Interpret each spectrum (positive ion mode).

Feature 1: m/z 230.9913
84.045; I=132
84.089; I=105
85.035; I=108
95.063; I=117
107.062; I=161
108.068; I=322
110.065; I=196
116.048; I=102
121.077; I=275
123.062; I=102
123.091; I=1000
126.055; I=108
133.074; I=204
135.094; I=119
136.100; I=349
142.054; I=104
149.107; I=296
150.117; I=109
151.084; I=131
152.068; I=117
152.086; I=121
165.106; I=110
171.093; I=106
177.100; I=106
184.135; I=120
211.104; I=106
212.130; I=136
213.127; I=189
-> Unassigned. Eluted at 22 s.

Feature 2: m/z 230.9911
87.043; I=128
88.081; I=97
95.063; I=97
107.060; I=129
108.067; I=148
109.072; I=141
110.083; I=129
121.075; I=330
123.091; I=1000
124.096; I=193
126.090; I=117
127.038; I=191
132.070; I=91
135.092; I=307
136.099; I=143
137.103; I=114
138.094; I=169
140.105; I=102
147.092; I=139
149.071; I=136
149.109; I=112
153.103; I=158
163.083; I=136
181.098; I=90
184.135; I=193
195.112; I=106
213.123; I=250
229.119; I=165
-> No confident match or formula. Eluted at 23 s.

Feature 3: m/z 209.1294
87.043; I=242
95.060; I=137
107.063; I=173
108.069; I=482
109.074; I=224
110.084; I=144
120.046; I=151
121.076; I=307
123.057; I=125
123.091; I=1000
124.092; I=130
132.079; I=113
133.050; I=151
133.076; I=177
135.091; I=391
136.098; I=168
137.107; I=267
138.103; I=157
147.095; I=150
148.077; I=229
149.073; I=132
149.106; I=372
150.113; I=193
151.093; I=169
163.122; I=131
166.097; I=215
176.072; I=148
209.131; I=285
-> Ion formula C11H17N2O2+; adduct and structure open. This scan alone may not settle the call. Eluted at 33 s.
Fragment ions: 87.043: C4H7O2+; 95.060: C5H7N2+; 108.069: C6H8N2+•; 121.076: C7H9N2+ (loss of C4H8O2); 123.091: C7H11N2+ (loss of C4H6O2); 133.076: C8H9N2+ (loss of C3H8O2); 135.091: C8H11N2+ (loss of C3H6O2); 137.107: C8H13N2+ (loss of C3H4O2); 149.106: C9H13N2+ (loss of C2H4O2); 163.122: C10H15N2+ (loss of CH2O2)

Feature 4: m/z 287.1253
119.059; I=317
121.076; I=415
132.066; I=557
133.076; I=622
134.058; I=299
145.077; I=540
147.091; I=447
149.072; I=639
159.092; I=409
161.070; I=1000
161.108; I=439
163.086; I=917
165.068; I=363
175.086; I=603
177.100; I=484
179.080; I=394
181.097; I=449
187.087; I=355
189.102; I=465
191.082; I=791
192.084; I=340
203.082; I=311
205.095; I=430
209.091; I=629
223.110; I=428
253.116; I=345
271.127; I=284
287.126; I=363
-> Tentative composition C12H19N2O6+. This scan alone may not settle the call. Eluted at 34 s.
Fragment ions: 119.059: C7H7N2+; 121.076: C7H9N2+; 132.066: C5H10NO3+; 133.076: C8H9N2+; 145.077: C9H9N2+; 147.091: C9H11N2+; 149.072: C8H9N2O+; 159.092: C10H11N2+; 161.070: C9H9N2O+; 161.108: C10H13N2+; 163.086: C9H11N2O+; 175.086: C10H11N2O+; 179.080: C9H11N2O2+; 181.097: C9H13N2O2+; 187.087: C11H11N2O+; 189.102: C11H13N2O+ (loss of CH6O5); 191.082: C10H11N2O2+ (loss of C2H8O4); 203.082: C11H11N2O2+ (loss of CH8O4); 205.095: C11H13N2O2+ (loss of CH6O4); 209.091: C10H13N2O3+ (loss of C2H6O3); 287.126: C12H19N2O6+ (precursor)

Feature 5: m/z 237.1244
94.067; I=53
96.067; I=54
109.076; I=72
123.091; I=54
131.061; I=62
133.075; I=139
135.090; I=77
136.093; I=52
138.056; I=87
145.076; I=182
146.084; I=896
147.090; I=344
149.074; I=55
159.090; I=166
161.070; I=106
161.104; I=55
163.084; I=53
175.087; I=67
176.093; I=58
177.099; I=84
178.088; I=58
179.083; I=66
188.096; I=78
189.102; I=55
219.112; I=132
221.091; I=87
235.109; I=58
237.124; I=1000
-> C12H17N2O3+; most likely C12H16N2O3 as [M+H]+. No structure assigned. Eluted at 35 s.
Fragment ions: 109.076: C6H9N2+; 123.091: C7H11N2+; 131.061: C8H7N2+; 133.075: C8H9N2+; 138.056: C7H8NO2+ (loss of C5H9NO); 145.076: C9H9N2+ (loss of C3H8O3); 146.084: C9H10N2+•; 161.070: C9H9N2O+ (loss of C3H8O2); 175.087: C10H11N2O+ (loss of C2H6O2); 189.102: C11H13N2O+ (loss of CH4O2); 219.112: C12H15N2O2+ (loss of H2O); 221.091: C11H13N2O3+ (loss of CH4); 237.124: C12H17N2O3+ (precursor)

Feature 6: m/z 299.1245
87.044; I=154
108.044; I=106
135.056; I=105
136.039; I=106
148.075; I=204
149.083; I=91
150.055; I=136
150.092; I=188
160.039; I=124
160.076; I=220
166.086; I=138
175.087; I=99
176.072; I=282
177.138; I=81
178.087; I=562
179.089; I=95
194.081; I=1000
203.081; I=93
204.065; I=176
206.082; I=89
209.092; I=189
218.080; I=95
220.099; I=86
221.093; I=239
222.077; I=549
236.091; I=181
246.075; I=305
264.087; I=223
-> Tentative composition C13H19N2O6+. Eluted at 40 s.
Fragment ions: 87.044: C4H7O2+; 108.044: C6H6NO+; 135.056: C7H7N2O+; 136.039: C7H6NO2+; 148.075: C9H10NO+; 150.055: C8H8NO2+; 150.092: C9H12NO+; 160.039: C9H6NO2+; 160.076: C10H10NO+; 166.086: C9H12NO2+; 175.087: C10H11N2O+; 176.072: C10H10NO2+; 177.138: C11H17N2+; 178.087: C10H12NO2+; 194.081: C10H12NO3+; 203.081: C11H11N2O2+ (loss of C2H8O4); 204.065: C11H10NO3+ (loss of C2H9NO3); 206.082: C11H12NO3+ (loss of C2H7NO3); 209.092: C10H13N2O3+ (loss of C3H6O3); 218.080: C12H12NO3+ (loss of CH7NO3); 221.093: C11H13N2O3+ (loss of C2H6O3); 222.077: C11H12NO4+ (loss of C2H7NO2); 236.091: C12H14NO4+ (loss of CH5NO2); 246.075: C13H12NO4+ (loss of 2 H2O + NH3); 264.087: C13H14NO5+ (loss of H2O + NH3)

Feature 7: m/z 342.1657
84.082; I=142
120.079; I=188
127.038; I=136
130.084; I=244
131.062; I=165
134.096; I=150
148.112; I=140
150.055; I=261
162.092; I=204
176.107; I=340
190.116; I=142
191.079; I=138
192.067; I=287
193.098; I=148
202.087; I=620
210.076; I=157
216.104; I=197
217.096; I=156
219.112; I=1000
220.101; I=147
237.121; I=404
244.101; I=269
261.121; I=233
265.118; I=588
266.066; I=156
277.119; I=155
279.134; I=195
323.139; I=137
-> Tentative composition C15H24N3O6+. Eluted at 43 s.
Fragment ions: 127.038: C6H7O3+; 134.096: C9H12N+; 148.112: C10H14N+; 150.055: C8H8NO2+; 162.092: C10H12NO+; 176.107: C11H14NO+; 192.067: C13H8N2+•; 193.098: C10H13N2O2+; 202.087: C12H12NO2+; 210.076: C10H12NO4+; 217.096: C12H13N2O2+; 219.112: C12H15N2O2+; 265.118: C13H17N2O4+ (loss of C2H7NO2); 277.119: C14H17N2O4+ (loss of CH7NO2); 279.134: C14H19N2O4+ (loss of CH5NO2)

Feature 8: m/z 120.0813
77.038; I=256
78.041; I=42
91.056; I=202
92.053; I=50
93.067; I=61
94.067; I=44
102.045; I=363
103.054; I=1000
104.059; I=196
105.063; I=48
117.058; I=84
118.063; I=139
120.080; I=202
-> Ion formula C8H10N+; adduct and structure open. This scan alone may not settle the call. Eluted at 44 s.
Fragment ions: 77.038: C6H5+ (loss of C2H5N); 102.045: C8H6+•; 103.054: C8H7+ (loss of NH3); 120.080: C8H10N+ (precursor)

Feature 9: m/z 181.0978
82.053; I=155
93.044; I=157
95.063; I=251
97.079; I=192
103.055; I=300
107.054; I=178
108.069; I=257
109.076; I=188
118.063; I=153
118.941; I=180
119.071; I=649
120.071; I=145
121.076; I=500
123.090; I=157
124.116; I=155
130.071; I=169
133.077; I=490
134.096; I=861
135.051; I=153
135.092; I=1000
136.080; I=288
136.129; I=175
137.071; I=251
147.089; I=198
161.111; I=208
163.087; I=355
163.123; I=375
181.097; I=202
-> Ion formula C9H13N2O2+; adduct and structure open. Eluted at 49 s.

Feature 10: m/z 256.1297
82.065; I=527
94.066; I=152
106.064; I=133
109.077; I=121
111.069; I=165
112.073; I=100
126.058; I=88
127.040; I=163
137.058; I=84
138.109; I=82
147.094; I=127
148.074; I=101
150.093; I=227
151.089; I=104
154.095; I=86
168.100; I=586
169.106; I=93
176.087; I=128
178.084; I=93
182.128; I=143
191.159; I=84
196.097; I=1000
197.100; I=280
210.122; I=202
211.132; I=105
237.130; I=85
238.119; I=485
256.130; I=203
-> C11H18N3O4+; most likely C11H17N3O4 as [M+H]+. No structure assigned. Eluted at 51 s.
Fragment ions: 82.065: C5H8N+; 94.066: C6H8N+; 106.064: C7H8N+; 109.077: C6H9N2+; 127.040: C6H7O3+; 182.128: C9H16N3O+ (loss of C2H2O3); 196.097: C10H14NO3+ (loss of CH4N2O); 210.122: C10H16N3O2+ (loss of CH2O2); 211.132: C10H17N3O2+•; 238.119: C11H16N3O3+ (loss of H2O); 256.130: C11H18N3O4+ (precursor)

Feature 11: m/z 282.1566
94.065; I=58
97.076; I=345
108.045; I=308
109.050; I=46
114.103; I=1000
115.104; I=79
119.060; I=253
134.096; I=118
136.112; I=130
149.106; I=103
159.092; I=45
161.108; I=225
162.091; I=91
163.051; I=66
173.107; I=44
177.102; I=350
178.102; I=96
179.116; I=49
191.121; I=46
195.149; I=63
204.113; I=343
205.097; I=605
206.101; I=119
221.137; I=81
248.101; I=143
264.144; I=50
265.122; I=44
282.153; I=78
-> Low-mass fragments fit 136.112 C9H14N+, 134.096 C9H12N+, 97.076 C5H9N2+, 94.065 C6H8N+. Formula candidates: C12H20N5O3+ (score 0.30, explains 79%). Eluted at 53 s.

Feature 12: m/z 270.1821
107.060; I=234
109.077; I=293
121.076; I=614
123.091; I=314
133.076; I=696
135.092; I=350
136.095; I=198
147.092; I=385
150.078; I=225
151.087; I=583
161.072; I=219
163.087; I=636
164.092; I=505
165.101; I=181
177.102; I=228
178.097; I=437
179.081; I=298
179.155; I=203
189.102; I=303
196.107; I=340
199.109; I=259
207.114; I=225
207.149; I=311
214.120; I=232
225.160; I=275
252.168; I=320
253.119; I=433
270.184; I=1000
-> Losses from the precursor: CH3NO to 225.160, C4H8 to 214.120. Formula candidates: C13H24N3O3+ (score 0.65, explains 73%). If right, neutral C13H23N3O3, [M+H]+. Assuming C13H24N3O3+: main product ions: 252.168 C13H22N3O2+, 225.160 C12H21N2O2+, 214.120 C9H16N3O3+, 207.149 C12H19N2O+, 207.114 C11H15N2O2+, 199.109 C9H15N2O3+, 196.107 C9H14N3O2+, 189.102 C11H13N2O+, 179.155 C11H19N2+, 177.102 C10H13N2O+, 151.087 C8H11N2O+, 147.092 C9H11N2+, 135.092 C8H11N2+, 133.076 C8H9N2+, 123.091 C7H11N2+, 121.076 C7H9N2+, 109.077 C6H9N2+, 107.060 C6H7N2+. Eluted at 56 s.

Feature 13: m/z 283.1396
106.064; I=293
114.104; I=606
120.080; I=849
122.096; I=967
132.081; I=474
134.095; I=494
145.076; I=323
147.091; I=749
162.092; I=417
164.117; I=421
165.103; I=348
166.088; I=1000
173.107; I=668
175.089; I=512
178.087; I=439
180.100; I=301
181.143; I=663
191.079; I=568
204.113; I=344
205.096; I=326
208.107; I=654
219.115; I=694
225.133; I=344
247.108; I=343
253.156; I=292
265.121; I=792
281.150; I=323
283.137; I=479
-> C12H19N4O4+; most likely C12H18N4O4 as [M+H]+. No structure assigned. This scan alone may not settle the call. Eluted at 58 s.
Fragment ions: 106.064: C7H8N+; 120.080: C8H10N+; 122.096: C8H12N+; 132.081: C9H10N+; 134.095: C9H12N+; 145.076: C9H9N2+; 147.091: C9H11N2+; 162.092: C10H12NO+; 164.117: C9H14N3+; 165.103: C9H13N2O+; 173.107: C11H13N2+; 178.087: C10H12NO2+; 180.100: C8H12N4O+•; 191.079: C5H11N4O4+ (loss of C7H8); 204.113: C11H14N3O+ (loss of CH5NO3); 205.096: C11H13N2O2+ (loss of CH6N2O2); 208.107: C10H14N3O2+ (loss of C2H5NO2); 225.133: C10H17N4O2+ (loss of C2H2O2); 283.137: C12H19N4O4+ (precursor)

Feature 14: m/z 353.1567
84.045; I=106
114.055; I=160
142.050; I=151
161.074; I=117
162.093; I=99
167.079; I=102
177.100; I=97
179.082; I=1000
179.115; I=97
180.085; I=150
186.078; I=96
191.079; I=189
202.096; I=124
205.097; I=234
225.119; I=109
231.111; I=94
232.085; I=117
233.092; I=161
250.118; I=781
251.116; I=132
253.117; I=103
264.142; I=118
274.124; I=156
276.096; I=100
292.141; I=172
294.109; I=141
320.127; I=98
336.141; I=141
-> Low-mass fragments fit 142.050 C6H8NO3+, 114.055 C5H8NO2+, 84.045 C4H6NO+. Eluted at 58 s.

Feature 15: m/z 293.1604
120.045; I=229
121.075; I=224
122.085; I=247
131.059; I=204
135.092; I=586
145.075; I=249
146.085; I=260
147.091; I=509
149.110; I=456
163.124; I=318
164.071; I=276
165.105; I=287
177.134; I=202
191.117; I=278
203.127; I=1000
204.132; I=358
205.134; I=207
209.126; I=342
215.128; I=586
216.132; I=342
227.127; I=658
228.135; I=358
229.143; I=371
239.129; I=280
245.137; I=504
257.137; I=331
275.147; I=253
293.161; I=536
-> C14H21N4O3+; most likely C14H20N4O3 as [M+H]+. No structure assigned. This scan alone may not settle the call. Eluted at 61 s.
Fragment ions: 120.045: C7H6NO+; 121.075: C7H9N2+; 122.085: C7H10N2+•; 131.059: C8H7N2+; 135.092: C8H11N2+; 145.075: C9H9N2+; 147.091: C9H11N2+; 164.071: C9H10NO2+; 177.134: C6H17N4O2+; 191.117: C11H15N2O+; 203.127: C11H15N4+ (loss of C3H6O3); 215.128: C12H15N4+ (loss of C2H6O3); 227.127: C13H15N4+ (loss of CH6O3); 228.135: C10H18N3O3+ (loss of C4H3N); 229.143: C13H17N4+ (loss of CH2O2 + H2O); 239.129: C14H15N4+ (loss of 3 H2O); 293.161: C14H21N4O3+ (precursor)

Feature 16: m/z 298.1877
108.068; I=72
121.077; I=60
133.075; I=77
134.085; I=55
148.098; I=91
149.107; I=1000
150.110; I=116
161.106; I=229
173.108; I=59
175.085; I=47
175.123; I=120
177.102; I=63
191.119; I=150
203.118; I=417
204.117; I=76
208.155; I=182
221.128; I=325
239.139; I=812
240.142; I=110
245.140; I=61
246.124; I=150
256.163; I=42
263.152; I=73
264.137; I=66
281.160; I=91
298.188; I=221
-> Tentative composition C13H24N5O3+. Eluted at 63 s.
Fragment ions: 121.077: C7H9N2+; 149.107: C9H13N2+; 161.106: C10H13N2+; 173.108: C11H13N2+; 175.085: C10H11N2O+; 175.123: C11H15N2+; 177.102: C10H13N2O+; 191.119: C11H15N2O+; 203.118: C12H15N2O+ (loss of CH9N3O2); 208.155: C10H18N5+ (loss of C3H6O3); 221.128: C12H17N2O2+ (loss of CH7N3O); 239.139: C12H19N2O3+ (loss of CH5N3); 245.140: C13H17N4O+ (loss of 2 H2O + NH3); 263.152: C13H19N4O2+ (loss of H2O + NH3); 281.160: C13H21N4O3+ (loss of NH3); 298.188: C13H24N5O3+ (precursor)

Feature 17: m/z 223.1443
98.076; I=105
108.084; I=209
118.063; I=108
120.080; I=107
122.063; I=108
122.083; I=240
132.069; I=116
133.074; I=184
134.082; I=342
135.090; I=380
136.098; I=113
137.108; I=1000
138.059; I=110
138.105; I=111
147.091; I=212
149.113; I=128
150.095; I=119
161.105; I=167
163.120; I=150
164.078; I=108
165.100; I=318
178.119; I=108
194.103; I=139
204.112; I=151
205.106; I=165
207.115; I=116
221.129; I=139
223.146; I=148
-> Tentative composition C12H19N2O2+. Eluted at 63 s.

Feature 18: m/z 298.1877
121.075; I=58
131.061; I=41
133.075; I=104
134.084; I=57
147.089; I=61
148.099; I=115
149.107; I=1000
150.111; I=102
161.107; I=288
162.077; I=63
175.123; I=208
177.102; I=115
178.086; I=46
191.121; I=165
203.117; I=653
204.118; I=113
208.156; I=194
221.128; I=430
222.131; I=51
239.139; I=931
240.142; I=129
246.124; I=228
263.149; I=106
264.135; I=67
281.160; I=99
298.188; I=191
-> Tentative composition C13H24N5O3+. Eluted at 64 s.
Fragment ions: 121.075: C7H9N2+; 131.061: C8H7N2+; 133.075: C8H9N2+; 148.099: C9H12N2+•; 149.107: C9H13N2+; 161.107: C10H13N2+; 162.077: C7H8N5+; 175.123: C11H15N2+; 177.102: C10H13N2O+; 178.086: C10H12NO2+; 203.117: C12H15N2O+ (loss of CH9N3O2); 208.156: C10H18N5+ (loss of C3H6O3); 221.128: C12H17N2O2+ (loss of CH7N3O); 239.139: C12H19N2O3+ (loss of CH5N3); 263.149: C13H19N4O2+ (loss of H2O + NH3); 281.160: C13H21N4O3+ (loss of NH3); 298.188: C13H24N5O3+ (precursor)

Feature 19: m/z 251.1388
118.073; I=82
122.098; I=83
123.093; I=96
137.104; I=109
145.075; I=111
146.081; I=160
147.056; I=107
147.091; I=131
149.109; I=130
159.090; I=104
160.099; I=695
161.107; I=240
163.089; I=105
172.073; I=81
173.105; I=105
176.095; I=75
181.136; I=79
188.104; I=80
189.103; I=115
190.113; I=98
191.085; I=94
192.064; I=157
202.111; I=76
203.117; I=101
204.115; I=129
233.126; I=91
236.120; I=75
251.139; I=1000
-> C13H19N2O3+; most likely C13H18N2O3 as [M+H]+. No structure assigned. Eluted at 68 s.
Fragment ions: 145.075: C9H9N2+; 146.081: C6H12NO3+; 147.056: C8H7N2O+; 147.091: C9H11N2+; 160.099: C10H12N2+•; 161.107: C10H13N2+ (loss of C3H6O3); 176.095: C10H12N2O+•; 189.103: C11H13N2O+ (loss of C2H6O2); 192.064: C10H10NO3+ (loss of C3H9N); 202.111: C12H14N2O+•; 203.117: C12H15N2O+ (loss of CH4O2); 251.139: C13H19N2O3+ (precursor)

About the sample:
Species: Solanum tuberosum
Acquired on: maXis Impact
Preparation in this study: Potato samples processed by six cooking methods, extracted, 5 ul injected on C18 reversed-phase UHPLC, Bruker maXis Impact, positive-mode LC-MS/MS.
Treatment: Chips
Strain: Atlantic
Flesh color: White
Method: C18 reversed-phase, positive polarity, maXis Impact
Material: potato tuber
Dataset: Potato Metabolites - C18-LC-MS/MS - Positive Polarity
